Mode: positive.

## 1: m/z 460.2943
strong (>30%): 89.0598 [C4H9O2+] 133.0860 [C6H13O3+] 195.1229 [C8H19O5+] 363.3110 [C20H43O5+]
medium (5-30%): 85.1013 [C6H13+] 107.0704 [C4H11O3+] 151.0966 [C6H15O4+] 177.1123 [C8H17O4+] 257.2479 [C16H33O2+]
Result: Likely CCCCCCCCCCCCOCCOCCOCCOCCOS(=O)(=O)O or a close isomer (C20H42O8S, [M+NH4]+). Class: Organic sulfuric acids and derivatives. Confidence 0.75. RT = 674 s.
Ranked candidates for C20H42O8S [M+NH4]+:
CCCCCCCCCCCCOCCOCCOCCOCCOS(=O)(=O)O (0.75)
something else (0.25)

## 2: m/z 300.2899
strong (>30%): 282.2793 [C18H36NO+] 283.2634 [C18H35O2+] 300.2901 [C18H38NO2+ (precursor)]
medium (5-30%): 81.0701 [C6H9+] 83.0857 [C6H11+] 85.1013 [C6H13+] 95.0856 [C7H11+] 97.1013 [C7H13+] 109.1013 [C8H13+] 123.1169 [C9H15+] 172.1332 [C9H18NO2+] 173.1174 239.2363 [C16H31O+] 268.2639 [C17H34NO+]
Result: Likely Palmitoylethanolamide, CCCCCCCCCCCCCCCC(=O)NCCO or a close isomer (C18H37NO2, [M+H]+). Class: Organonitrogen compounds. Confidence 0.75. RT = 698 s.
Ranked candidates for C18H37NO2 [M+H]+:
Palmitoylethanolamide, CCCCCCCCCCCCCCCC(=O)NCCO (0.75)
2-aminoethyl hexadecanoate, CCCCCCCCCCCCCCCC(=O)OCCN (0.04)
something else (0.21)

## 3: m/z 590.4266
strong (>30%): 89.0598 133.0861 291.2322 [C19H31O2+]
medium (5-30%): 85.1014 [C6H13+] 87.0442 [C4H7O2+] 121.0649 [C8H9O+] 131.0705 [C6H11O3+] 147.0806 [C10H11O+] 149.0963 [C10H13O+] 165.0912 [C10H13O2+] 177.1125 209.1175 [C12H17O3+] 247.2060 [C17H27O+] 335.2586 447.2595 [C22H39O9+] 573.4005 [C31H57O9+]
weak (<5%): 191.1068 [C12H15O2+]
Result: [M+NH4]+ of C31H56O9; a weak lead is CCCCCCCCCc1ccc(OCCOCCOCCOCCOCCOCCOCCOCCO)cc1 or something close to it. Class: Phenol ethers. Confidence 0.52. RT = 674 s.
Ranked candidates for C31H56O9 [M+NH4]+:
CCCCCCCCCc1ccc(OCCOCCOCCOCCOCCOCCOCCOCCO)cc1 (0.30)
CCCCCCC(C)(C)c1ccc(OCCOCCOCCOCCOCCOCCOCCOCCO)cc1 (0.20)
something else (0.50)

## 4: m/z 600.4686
strong (>30%): 89.0598 [C4H9O2+] 133.0860 [C6H13O3+]
medium (5-30%): 85.1014 [C6H13+] 87.0442 [C4H7O2+] 117.0910 [C6H13O2+] 177.1123 [C8H17O4+] 257.2478 [C16H33O2+]
weak (<5%): 97.1013 [C7H13+]
Result: [M+NH4]+ of C30H62O10; a weak lead is CCCCCCCCCCOCC(C)OCC(C)OCCOCCOCCOCCOCCOCCOCCO or something close to it. Class: Organooxygen compounds. Confidence 0.50. RT = 685 s.
Ranked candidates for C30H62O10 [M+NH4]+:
CCCCCCCCCCOCC(C)OCC(C)OCCOCCOCCOCCOCCOCCOCCO (0.50)
Polidocanol, CCCCCCCCCCCCOCCOCCOCCOCCOCCOCCOCCOCCOCCO (0.03)
something else (0.47)

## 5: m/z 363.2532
strong (>30%): 89.0598 161.0962 [C11H13O+] 235.1330 [C14H19O3+]
medium (5-30%): 85.0649 [C5H9O+] 85.1013 [C6H13+] 113.0598 [C6H9O2+] 133.0649 [C9H9O+] 133.0859 135.0805 [C9H11O+] 149.0598 [C9H9O2+] 165.0911 [C10H13O2+] 175.1118 [C12H15O+] 177.0911 [C11H13O2+] 189.1275 [C13H17O+] 195.1227 217.1224 [C14H17O2+]
Result: C22H35O4+; most likely C22H34O4 as [M+H]+. No structure assigned. Confidence 0.73. RT = 699 s

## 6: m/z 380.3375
strong (>30%): 89.0599 133.0861 195.1229 [C8H19O5+] 363.3110 [C20H43O5+]
medium (5-30%): 85.1014 [C6H13+] 107.0704 [C4H11O3+] 151.0966 [C6H15O4+] 177.1123 221.1131 253.1394
Result: Likely 3,6,9,12-Tetraoxatetracosan-1-ol, CCCCCCCCCCCCOCCOCCOCCOCCO or a close isomer (C20H42O5, [M+NH4]+). Class: Organooxygen compounds. Confidence 0.83. RT = 674 s.
Ranked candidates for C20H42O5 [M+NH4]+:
3,6,9,12-Tetraoxatetracosan-1-ol, CCCCCCCCCCCCOCCOCCOCCOCCO (0.83)
2-[2-[2-[2-(3-methylundecoxy)ethoxy]ethoxy]ethoxy]ethanol, CCCCCCCCC(C)CCOCCOCCOCCOCCO (0.06)
something else (0.11)

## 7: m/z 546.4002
strong (>30%): 89.0599 121.0649 [C8H9O+] 133.0861 291.2322 [C19H31O2+]
medium (5-30%): 85.1014 [C6H13+] 87.0443 [C4H7O2+] 147.0806 [C10H11O+] 149.0963 [C10H13O+] 165.0913 [C10H13O2+] 177.1125 209.1175 [C12H17O3+] 247.2060 [C17H27O+] 335.2587 403.2332 [C20H35O8+] 529.3742 [C29H53O8+]
weak (<5%): 93.0700 [C7H9+] 135.0807 [C9H11O+] 163.1120 [C11H15O+]
Result: [M+NH4]+ of C29H52O8; a weak lead is CCCCCCCCCc1ccc(OCCOCCOCCOCCOCCOCCOCCO)cc1 or something close to it. Class: Benzene and substituted derivatives. Confidence 0.52. RT = 675 s.
Ranked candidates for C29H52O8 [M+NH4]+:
CCCCCCCCCc1ccc(OCCOCCOCCOCCOCCOCCOCCO)cc1 (0.22)
CCCCCCC(C)(C)c1ccc(OCCOCCOCCOCCOCCOCCOCCO)cc1 (0.18)
something else (0.60)

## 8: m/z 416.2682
strong (>30%): 89.0598 [C4H9O2+] 133.0860 [C6H13O3+] 151.0966 [C6H15O4+] 319.2846 [C18H39O4+]
medium (5-30%): 85.1013 [C6H13+] 107.0704 [C4H11O3+]
Result: Likely 2-[2-(2-dodecoxyethoxy)ethoxy]ethyl hydrogen sulfate, CCCCCCCCCCCCOCCOCCOCCOS(=O)(=O)O or a close isomer (C18H38O7S, [M+NH4]+). Class: Organic sulfuric acids and derivatives. Confidence 0.70. RT = 710 s.
Ranked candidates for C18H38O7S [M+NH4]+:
2-[2-(2-dodecoxyethoxy)ethoxy]ethyl hydrogen sulfate, CCCCCCCCCCCCOCCOCCOCCOS(=O)(=O)O (0.70)
something else (0.30)

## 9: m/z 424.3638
strong (>30%): 89.0599 133.0861 239.1494 [C10H23O6+]
medium (5-30%): 79.0546 [C6H7+] 81.0702 [C6H9+] 83.0858 [C6H11+] 85.0286 [C4H5O2+] 85.1014 [C6H13+] 93.0700 [C7H9+] 95.0857 [C7H11+] 97.1013 [C7H13+] 107.0857 [C8H11+] 109.1013 [C8H13+] 121.1013 [C9H13+] 135.1171 [C10H15+] 151.0968 [C6H15O4+] 153.1277 [C10H17O+] 155.1435 [C10H19O+] 177.1125 209.1902 [C14H25O+] 221.1178 243.2115 261.2216 279.2324 407.3374 [C22H47O6+]
weak (<5%): 123.1169 [C9H15+] 140.1197 296.2596
Result: Likely Laureth-5, CCCCCCCCCCCCOCCOCCOCCOCCOCCO or a close isomer (C22H46O6, [M+NH4]+). Class: Organooxygen compounds. Confidence 0.77. RT = 682 s.
Ranked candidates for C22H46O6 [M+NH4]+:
Laureth-5, CCCCCCCCCCCCOCCOCCOCCOCCOCCO (0.77)
something else (0.23)

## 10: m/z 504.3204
strong (>30%): 89.0598 [C4H9O2+] 133.0860 [C6H13O3+] 407.3372 [C22H47O6+]
medium (5-30%): 85.1013 [C6H13+] 177.1123 [C8H17O4+] 239.1491 [C10H23O6+] 257.2477 [C16H33O2+]
weak (<5%): 97.1012 [C7H13+] 151.0966 [C6H15O4+]
Result: Likely C12-alkyl-5-ethoxy-sulfate, CCCCCCCCCCCCOCCOCCOCCOCCOCCOS(=O)(=O)O or a close isomer (C22H46O9S, [M+NH4]+). Class: Organic sulfuric acids and derivatives. Confidence 0.74. RT = 701 s.
Ranked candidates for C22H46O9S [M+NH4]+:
C12-alkyl-5-ethoxy-sulfate, CCCCCCCCCCCCOCCOCCOCCOCCOCCOS(=O)(=O)O (0.74)
something else (0.26)

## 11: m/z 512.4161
strong (>30%): 89.0598 [C4H9O2+] 133.0860 [C6H13O3+]
medium (5-30%): 85.1013 [C6H13+] 117.0910 [C6H13O2+] 177.1123 [C8H17O4+] 257.2478 [C16H33O2+] 327.2016 [C14H31O8+] 495.3898 [C26H55O8+]
weak (<5%): 97.1012 [C7H13+]
Result: Likely Dodecylheptaglycol, CCCCCCCCCCCCOCCOCCOCCOCCOCCOCCOCCO or a close isomer (C26H54O8, [M+NH4]+). Class: Organooxygen compounds. Confidence 0.70. RT = 686 s.
Ranked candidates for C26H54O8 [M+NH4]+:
Dodecylheptaglycol, CCCCCCCCCCCCOCCOCCOCCOCCOCCOCCOCCO (0.70)
something else (0.30)

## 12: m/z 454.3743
strong (>30%): 89.0598 [C4H9O2+] 133.0861 [C6H13O3+]
medium (5-30%): 85.1014 [C6H13+] 95.0856 [C7H11+] 154.1229 [C9H16NO+] 177.1124 [C8H17O4+] 239.1492 [C10H23O6+] 243.2322 [C15H31O2+] 277.2166 283.1755 [C12H27O7+] 295.2510 437.3478 [C23H49O7+]
weak (<5%): 137.0962 [C9H13O+] 140.1072
Result: [M+NH4]+ of C23H48O7; a weak lead is CCCCCCCCCCCOCCOCCOCCOCCOCCOCCO or something close to it. Class: Organooxygen compounds. Confidence 0.64. RT = 674 s.
Ranked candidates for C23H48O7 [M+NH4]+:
CCCCCCCCCCCOCCOCCOCCOCCOCCOCCO (0.64)
something else (0.36)

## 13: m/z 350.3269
strong (>30%): 89.0598 151.0966 [C6H15O4+]
medium (5-30%): 85.1013 [C6H13+] 107.0704 [C4H11O3+] 117.0911 [C6H13O2+] 133.0860 333.3003 [C19H41O4+]
Result: [M+NH4]+ of C19H40O4; a weak lead is 2-[2-(2-tridecoxyethoxy)ethoxy]ethanol, CCCCCCCCCCCCCOCCOCCOCCO or something close to it. Class: Organooxygen compounds. Confidence 0.55. RT = 706 s.
Ranked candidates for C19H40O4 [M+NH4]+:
2-[2-(2-tridecoxyethoxy)ethoxy]ethanol, CCCCCCCCCCCCCOCCOCCOCCO (0.55)
2-[2-[2-(11-methyldodecoxy)ethoxy]ethoxy]ethanol, CC(C)CCCCCCCCCCOCCOCCOCCO (0.07)
something else (0.38)

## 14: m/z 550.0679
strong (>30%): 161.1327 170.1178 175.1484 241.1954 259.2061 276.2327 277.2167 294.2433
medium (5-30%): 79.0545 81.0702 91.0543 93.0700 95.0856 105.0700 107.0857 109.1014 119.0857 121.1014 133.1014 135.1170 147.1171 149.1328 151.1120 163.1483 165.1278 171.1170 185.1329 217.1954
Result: By mass alone: 171.1170 C13H15+, 170.1178 C9H16NO2+, 165.1278 C11H17O+, 163.1483 C12H19+, 161.1327 C12H17+, 151.1120 C10H15O+, 149.1328 C11H17+, 147.1171 C11H15+, 135.1170 C10H15+, 133.1014 C10H13+, 121.1014 C9H13+, 119.0857 C9H11+, 109.1014 C8H13+, 107.0857 C8H11+, 105.0700 C8H9+, 95.0856 C7H11+, 93.0700 C7H9+, 91.0543 C7H7+, 81.0702 C6H9+, 79.0545 C6H7+. RT = 686 s

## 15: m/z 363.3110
strong (>30%): 89.0598 135.0806 [C9H11O+] 175.1119
medium (5-30%): 85.0649 [C5H9O+] 85.1013 [C6H13+] 107.0492 [C7H7O+] 113.0598 [C6H9O2+] 133.0651 133.0860 147.0806 165.0912 191.1068 195.1229 [C8H19O5+] 235.1331
weak (<5%): 107.0702 [C4H11O3+] 177.1122 197.1537 [C12H21O2+]
Result: [M+H]+ of C20H42O5; a weak lead is 3,6,9,12-Tetraoxatetracosan-1-ol, CCCCCCCCCCCCOCCOCCOCCOCCO or something close to it. Class: Organooxygen compounds. A better scan would help confirm this. Confidence 0.54. RT = 696 s.
Ranked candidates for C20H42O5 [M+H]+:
3,6,9,12-Tetraoxatetracosan-1-ol, CCCCCCCCCCCCOCCOCCOCCOCCO (0.27)
2-[2-[2-[2-(3-methylundecoxy)ethoxy]ethoxy]ethoxy]ethanol, CCCCCCCCC(C)CCOCCOCCOCCOCCO (0.03)
something else (0.70)

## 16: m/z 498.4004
strong (>30%): 89.0599 [C4H9O2+] 133.0861 [C6H13O3+]
medium (5-30%): 85.1014 [C6H13+] 177.1124 [C8H17O4+] 243.2322 [C15H31O2+] 327.2019 [C14H31O8+] 481.3742 [C25H53O8+]
weak (<5%): 117.0911 [C6H13O2+] 283.1755 [C12H27O7+]
Result: [M+NH4]+ of C25H52O8; a weak lead is CCCCCCCCCCCOCCOCCOCCOCCOCCOCCOCCO or something close to it. Class: Organooxygen compounds. Confidence 0.56. RT = 673 s.
Ranked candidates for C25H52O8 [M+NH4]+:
CCCCCCCCCCCOCCOCCOCCOCCOCCOCCOCCO (0.56)
something else (0.44)

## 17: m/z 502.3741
strong (>30%): 89.0598 121.0649 [C8H9O+] 133.0861 165.0912 [C10H13O2+] 291.2322 359.2068 [C18H31O7+]
medium (5-30%): 85.1014 [C6H13+] 87.0443 [C4H7O2+] 93.0700 [C7H9+] 147.0806 [C10H11O+] 149.0963 [C10H13O+] 177.1125 209.1174 [C12H17O3+] 247.2060 [C17H27O+] 485.3479 [C27H49O7+]
weak (<5%): 135.0805 [C9H11O+] 163.1120 [C11H15O+] 271.1544 [C14H23O5+] 335.2588
Result: [M+NH4]+ of C27H48O7; a weak lead is CCCCCCCCCc1ccc(OCCOCCOCCOCCOCCOCCO)cc1 or something close to it. Class: Benzene and substituted derivatives. Confidence 0.51. RT = 676 s.
Ranked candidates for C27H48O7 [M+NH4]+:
CCCCCCC(C)(C)c1ccc(OCCOCCOCCOCCOCCOCCO)cc1 (0.21)
CCCCCCCCCc1ccc(OCCOCCOCCOCCOCCOCCO)cc1 (0.14)
something else (0.65)

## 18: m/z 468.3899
strong (>30%): 89.0599 133.0861 283.1756 [C12H27O7+]
medium (5-30%): 85.1014 [C6H13+] 177.1124 451.3636 [C24H51O7+]
Result: C24H54NO7+; most likely C24H50O7 as [M+NH4]+. No structure assigned. Confidence 0.83. RT = 675 s.
Ranked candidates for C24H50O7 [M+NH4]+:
Hexaethylene glycol monododecyl ether, CCCCCCCCCCCCOCCOCCOCCOCCOCCOCCO (0.38)
CCCCCCCCCCC(C)OCCOCCOCCOCCOCCOCCO (in silico) (0.05)
something else (0.57)

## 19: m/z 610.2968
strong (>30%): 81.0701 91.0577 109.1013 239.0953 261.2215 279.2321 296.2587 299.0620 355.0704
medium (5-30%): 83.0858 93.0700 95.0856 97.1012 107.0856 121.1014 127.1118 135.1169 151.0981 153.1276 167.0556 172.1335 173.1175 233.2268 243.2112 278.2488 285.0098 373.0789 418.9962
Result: By mass alone: 173.1175 C9H17O3+, 172.1335 C9H18NO2+, 153.1276 C10H17O+, 151.0981 C7H11N4+, 135.1169 C10H15+, 127.1118 C8H15O+, 121.1014 C9H13+, 109.1013 C8H13+, 107.0856 C8H11+, 97.1012 C7H13+, 95.0856 C7H11+, 93.0700 C7H9+, 83.0858 C6H11+, 81.0701 C6H9+. RT = 712 s

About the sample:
Source given for the study: environmental samples
Instrument: Q Exactive
Run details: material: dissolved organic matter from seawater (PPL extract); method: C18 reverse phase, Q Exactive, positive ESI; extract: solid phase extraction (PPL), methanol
Project: Lab ETNP 2017 and 2018
